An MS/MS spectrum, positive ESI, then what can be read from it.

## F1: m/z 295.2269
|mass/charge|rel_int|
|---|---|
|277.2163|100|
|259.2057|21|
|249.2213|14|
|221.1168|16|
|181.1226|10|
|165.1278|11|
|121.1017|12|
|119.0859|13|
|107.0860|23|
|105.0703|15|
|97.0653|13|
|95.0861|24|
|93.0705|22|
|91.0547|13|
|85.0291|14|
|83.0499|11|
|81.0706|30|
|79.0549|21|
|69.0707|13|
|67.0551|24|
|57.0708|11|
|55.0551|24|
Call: Likely formula C18H30O3 ([M+H]+, ion C18H31O3+). CE 27.5.
Fragment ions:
- 277.2163 C18H29O2+ (H2O lost)
- 259.2057 C18H27O+ (2 H2O lost)
- 249.2213 C17H29O+ (CH2O2 lost)
- 181.1226 C11H17O2+ (C7H14O lost)
- 165.1278 C11H17O+ (C7H14O2 lost)
- 121.1017 C9H13+ (C9H18O3 lost)
- 119.0859 C9H11+ (C9H20O3 lost)
- 107.0860 C8H11+ (C10H20O3 lost)
- 105.0703 C8H9+ (C10H22O3 lost)
- 97.0653 C6H9O+ (C12H22O2 lost)
- 95.0861 C7H11+
- 93.0705 C7H9+
- 91.0547 C7H7+
- 85.0291 C4H5O2+
- 83.0499 C5H7O+
- 81.0706 C6H9+
- 79.0549 C6H7+
- 69.0707 C5H9+
- 67.0551 C5H7+
- 57.0708 C4H9+
- 55.0551 C4H7+

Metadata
Organism listed for the study: Coffea arabica
MS platform: Q Exactive
Dataset: Reference metabolome of Coffea arabica, several tissues, redundant spectra removed
